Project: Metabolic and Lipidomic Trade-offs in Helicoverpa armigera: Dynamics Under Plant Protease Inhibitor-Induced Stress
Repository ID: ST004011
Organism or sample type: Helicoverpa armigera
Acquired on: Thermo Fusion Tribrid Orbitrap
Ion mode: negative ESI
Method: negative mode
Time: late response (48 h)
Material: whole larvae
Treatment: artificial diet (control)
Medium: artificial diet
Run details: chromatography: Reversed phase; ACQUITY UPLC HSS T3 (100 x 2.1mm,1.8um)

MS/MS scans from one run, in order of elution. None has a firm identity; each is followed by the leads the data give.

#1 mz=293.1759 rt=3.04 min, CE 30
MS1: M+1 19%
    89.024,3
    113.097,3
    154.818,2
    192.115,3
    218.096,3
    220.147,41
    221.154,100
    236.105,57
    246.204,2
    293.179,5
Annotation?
Formula candidates: C17H25O4-, score 0.88. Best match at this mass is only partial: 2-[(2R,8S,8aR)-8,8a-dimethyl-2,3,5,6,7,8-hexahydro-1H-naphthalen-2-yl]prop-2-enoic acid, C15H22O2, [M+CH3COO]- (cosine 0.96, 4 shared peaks).

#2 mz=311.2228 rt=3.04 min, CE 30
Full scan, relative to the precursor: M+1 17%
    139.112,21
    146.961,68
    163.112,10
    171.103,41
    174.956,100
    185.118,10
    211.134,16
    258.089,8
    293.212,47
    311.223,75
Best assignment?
Precursor loses H2O to 293.212. Peaks explained: 293.212 C18H29O3-, 171.103 C9H15O3-, 139.112 C9H15O-. Best ion formula, uncertain: C18H31O4-.

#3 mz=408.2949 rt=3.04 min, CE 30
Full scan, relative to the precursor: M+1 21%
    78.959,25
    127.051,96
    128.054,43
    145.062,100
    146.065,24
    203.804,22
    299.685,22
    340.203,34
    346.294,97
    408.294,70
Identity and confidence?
The ion is C23H39N2O4-. The selected precursor is its M+1 isotope peak.

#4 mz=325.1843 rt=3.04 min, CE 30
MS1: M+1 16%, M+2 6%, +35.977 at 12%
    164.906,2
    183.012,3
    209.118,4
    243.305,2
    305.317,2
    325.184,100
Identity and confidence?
Ion C18H29O3S-, likely [M-H]- of C18H30O3S; structure open. Likely class: Benzene and substituted derivatives. This scan alone may not settle the call.
Ranked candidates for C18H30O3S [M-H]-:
Dodecylbenzenesulfonic acid, CCCCCCCCCCCCc1ccc(S(=O)(=O)O)cc1 39%
4-dodecan-3-ylbenzenesulfonic acid, CCCCCCCCCC(CC)c1ccc(S(=O)(=O)O)cc1 9%
4-dodecan-2-ylbenzenesulfonic acid, CCCCCCCCCCC(C)c1ccc(S(=O)(=O)O)cc1 3%
not listed 49%

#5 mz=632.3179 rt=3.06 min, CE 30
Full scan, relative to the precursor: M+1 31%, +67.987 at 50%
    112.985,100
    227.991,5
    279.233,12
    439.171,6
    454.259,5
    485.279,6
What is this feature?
Best ion formula, uncertain: C28H52NNaO11P-. Another ion of the same compound would help confirm this.

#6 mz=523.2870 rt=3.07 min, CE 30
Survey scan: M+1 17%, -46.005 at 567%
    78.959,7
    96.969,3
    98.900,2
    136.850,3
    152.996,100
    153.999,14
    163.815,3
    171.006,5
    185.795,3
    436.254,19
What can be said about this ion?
The ion is C24H45NO9P-. Likely class: Glycerophospholipids. The selected precursor is its M+1 isotope peak.

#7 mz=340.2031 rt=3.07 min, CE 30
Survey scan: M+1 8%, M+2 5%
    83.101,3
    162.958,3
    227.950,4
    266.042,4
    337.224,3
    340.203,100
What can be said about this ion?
Best ion formula, uncertain: C19H31O3S-. The selected precursor is its M+1 isotope peak.

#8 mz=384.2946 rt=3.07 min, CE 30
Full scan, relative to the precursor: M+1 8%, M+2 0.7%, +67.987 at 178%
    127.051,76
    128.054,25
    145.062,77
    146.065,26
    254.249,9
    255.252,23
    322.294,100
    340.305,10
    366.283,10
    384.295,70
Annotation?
Precursor loses CO2 to 340.305, C5H7NO3 to 255.252. The ion is C21H39N2O4-. The selected precursor is its M+1 isotope peak.

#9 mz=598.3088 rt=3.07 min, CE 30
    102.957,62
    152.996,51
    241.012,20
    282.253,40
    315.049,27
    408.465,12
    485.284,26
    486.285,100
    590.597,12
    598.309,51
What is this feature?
The ion is C27H50O12P-. Likely class: Glycerophospholipids. The selected precursor is its M+1 isotope peak. The spectrum may be mixed.

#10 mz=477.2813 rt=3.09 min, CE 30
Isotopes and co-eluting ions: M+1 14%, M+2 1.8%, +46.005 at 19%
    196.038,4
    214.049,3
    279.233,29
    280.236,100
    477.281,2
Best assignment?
The ion is C23H43NO7P-. The selected precursor is its M+1 isotope peak.

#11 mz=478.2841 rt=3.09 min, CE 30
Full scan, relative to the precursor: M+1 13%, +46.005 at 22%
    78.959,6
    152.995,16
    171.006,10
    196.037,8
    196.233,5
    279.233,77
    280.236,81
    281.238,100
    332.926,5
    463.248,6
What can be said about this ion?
Tentatively the lipid LPE 18:2 (C23H44NO7P, [M-H]-). The selected precursor is its M+2 isotope peak.

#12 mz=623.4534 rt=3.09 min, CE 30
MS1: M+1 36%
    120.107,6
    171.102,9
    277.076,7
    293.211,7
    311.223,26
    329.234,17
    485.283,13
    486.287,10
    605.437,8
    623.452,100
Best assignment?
Fragment formulas: 329.234 C18H33O5-, 311.223 C18H31O4-, 171.102 C9H15O3-. Best ion formula, uncertain: C36H63O8-.

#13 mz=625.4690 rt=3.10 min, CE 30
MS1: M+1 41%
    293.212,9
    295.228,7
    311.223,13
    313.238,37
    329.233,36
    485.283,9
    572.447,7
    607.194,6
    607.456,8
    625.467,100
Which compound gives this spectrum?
Precursor loses H2O to 607.456. Assigned ions: 329.233 C18H33O5-, 313.238 C18H33O4-. Best ion formula, uncertain: C36H65O8-.
Ranked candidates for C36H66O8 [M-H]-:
9,10,12-tri(hexanoyloxy)octadecanoic acid, CCCCCCC(CC(OC(=O)CCCCC)C(CCCCCCCC(=O)O)OC(=O)CCCCC)OC(=O)CCCCC 16%
CCCCCCCCCCCCCCCC(=O)OC(=O)C(O)(C(=O)CCCCCCCCCCCCCCC)C(O)C(=O)O 3%
not listed 81%

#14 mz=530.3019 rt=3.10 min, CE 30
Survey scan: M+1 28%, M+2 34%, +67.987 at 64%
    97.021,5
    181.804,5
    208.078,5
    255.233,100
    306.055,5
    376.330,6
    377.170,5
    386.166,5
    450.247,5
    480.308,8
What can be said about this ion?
Likely the lipid LPC 16:0 (C24H50NO7P, [M+Cl]-). This scan alone may not settle the call.

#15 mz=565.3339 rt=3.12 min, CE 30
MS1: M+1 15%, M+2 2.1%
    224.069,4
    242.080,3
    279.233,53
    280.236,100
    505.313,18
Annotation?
Precursor loses C2H4O2 to 505.313. The ion is C27H51NO9P-. The selected precursor is its M+1 isotope peak.

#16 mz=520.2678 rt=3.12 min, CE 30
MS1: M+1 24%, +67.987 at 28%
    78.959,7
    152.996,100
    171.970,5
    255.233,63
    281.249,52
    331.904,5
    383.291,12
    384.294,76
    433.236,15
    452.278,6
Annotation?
Tentatively the lipid LPS 18:2 (C24H44NO9P, [M-H]-).

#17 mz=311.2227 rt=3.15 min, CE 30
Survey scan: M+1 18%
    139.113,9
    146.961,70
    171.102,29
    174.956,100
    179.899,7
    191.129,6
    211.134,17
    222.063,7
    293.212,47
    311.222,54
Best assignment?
Precursor loses H2O to 293.212. Fragments: 293.212 C18H29O3-, 211.134 C12H19O3-, 171.102 C9H15O3-. Best ion formula, uncertain: C18H31O4-.

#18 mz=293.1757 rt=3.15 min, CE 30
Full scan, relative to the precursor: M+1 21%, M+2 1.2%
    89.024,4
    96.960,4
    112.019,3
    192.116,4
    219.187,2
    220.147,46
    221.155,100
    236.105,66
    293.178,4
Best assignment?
Formula candidates: C17H25O4-, score 0.82. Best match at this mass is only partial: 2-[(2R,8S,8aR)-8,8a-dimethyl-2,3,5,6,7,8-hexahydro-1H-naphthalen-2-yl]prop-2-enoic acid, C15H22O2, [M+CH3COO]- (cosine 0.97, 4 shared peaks).

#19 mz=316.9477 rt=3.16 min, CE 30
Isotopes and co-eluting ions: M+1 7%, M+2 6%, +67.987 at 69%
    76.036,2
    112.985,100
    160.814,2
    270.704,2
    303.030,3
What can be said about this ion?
Reads as inorganic or metal-containing ion.

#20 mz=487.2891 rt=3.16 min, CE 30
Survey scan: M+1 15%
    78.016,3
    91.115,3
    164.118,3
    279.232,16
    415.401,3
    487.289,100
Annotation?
Best ion formula, uncertain: C25H43O9-. This scan alone may not settle the call.

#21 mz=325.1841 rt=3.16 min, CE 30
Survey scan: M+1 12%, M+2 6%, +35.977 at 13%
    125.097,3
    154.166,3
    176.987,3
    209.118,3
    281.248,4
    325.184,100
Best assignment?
Best ion formula, uncertain: C18H29O3S-.

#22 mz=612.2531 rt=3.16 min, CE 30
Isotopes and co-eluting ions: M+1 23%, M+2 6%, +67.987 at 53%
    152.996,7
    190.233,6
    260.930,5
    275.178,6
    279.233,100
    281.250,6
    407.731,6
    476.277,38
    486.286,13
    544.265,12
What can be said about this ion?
Formula candidates: C22H48NO14P2-, score 0.11.

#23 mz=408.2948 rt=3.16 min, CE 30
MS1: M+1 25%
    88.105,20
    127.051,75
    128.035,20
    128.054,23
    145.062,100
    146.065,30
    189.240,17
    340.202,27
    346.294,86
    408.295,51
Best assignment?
The ion is C23H39N2O4-. The selected precursor is its M+1 isotope peak.

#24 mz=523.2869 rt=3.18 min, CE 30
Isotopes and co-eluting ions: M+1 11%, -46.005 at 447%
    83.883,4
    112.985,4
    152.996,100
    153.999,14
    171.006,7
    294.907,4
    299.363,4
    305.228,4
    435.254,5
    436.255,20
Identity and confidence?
The ion is C24H45NO9P-. Likely class: Glycerophospholipids. The selected precursor is its M+1 isotope peak.

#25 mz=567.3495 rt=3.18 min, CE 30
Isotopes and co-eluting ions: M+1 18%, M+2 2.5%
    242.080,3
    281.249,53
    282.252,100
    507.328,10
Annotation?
Precursor loses C2H4O2 to 507.328. Best ion formula, uncertain: C27H53NO9P-. The selected precursor is its M+1 isotope peak.

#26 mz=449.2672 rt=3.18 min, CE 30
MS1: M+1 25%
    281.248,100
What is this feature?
Best ion formula, uncertain: C22H42O7P-.
Ranked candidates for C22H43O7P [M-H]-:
CCCCCCCCC=CCCCCCCCC(=O)OC(CO)COP(=O)(O)OC 46%
CCCCCCCCC=CCCCCCCCC(=O)OCC(O)COP(=O)(O)OC 4%
not listed 50%

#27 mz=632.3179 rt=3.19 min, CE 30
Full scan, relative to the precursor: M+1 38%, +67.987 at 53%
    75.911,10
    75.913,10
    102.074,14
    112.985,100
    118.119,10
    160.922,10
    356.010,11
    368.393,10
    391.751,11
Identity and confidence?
Best ion formula, uncertain: C28H52NNaO11P-. Another ion of the same compound would help confirm this.

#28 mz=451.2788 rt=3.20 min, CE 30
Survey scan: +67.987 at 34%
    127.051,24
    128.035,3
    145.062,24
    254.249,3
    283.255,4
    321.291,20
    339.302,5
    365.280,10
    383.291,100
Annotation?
Not annotated.

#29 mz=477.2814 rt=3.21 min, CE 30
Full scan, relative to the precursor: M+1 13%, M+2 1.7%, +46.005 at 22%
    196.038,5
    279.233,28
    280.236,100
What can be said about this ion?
The ion is C23H43NO7P-. The selected precursor is its M+1 isotope peak.

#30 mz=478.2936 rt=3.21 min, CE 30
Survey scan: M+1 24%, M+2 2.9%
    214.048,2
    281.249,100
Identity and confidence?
Likely the lipid LPE 18:1 (C23H46NO7P, [M-H]-).

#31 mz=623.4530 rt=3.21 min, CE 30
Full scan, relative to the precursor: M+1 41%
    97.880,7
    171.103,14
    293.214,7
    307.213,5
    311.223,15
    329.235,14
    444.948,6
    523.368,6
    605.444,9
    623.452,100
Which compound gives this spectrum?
Best ion formula, uncertain: C36H63O8-.

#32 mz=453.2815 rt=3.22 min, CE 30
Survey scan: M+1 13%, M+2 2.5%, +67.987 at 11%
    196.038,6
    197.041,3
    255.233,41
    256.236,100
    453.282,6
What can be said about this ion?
The ion is C21H43NO7P-. The selected precursor is its M+1 isotope peak.

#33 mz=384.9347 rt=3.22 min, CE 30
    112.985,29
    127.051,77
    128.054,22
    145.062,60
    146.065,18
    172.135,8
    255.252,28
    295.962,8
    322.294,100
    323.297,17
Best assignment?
No annotation. The spectrum may be mixed.

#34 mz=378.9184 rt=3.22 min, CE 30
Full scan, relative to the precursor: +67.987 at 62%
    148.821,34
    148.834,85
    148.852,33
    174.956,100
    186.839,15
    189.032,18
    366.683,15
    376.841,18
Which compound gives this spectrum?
Reads as inorganic or metal-containing ion.
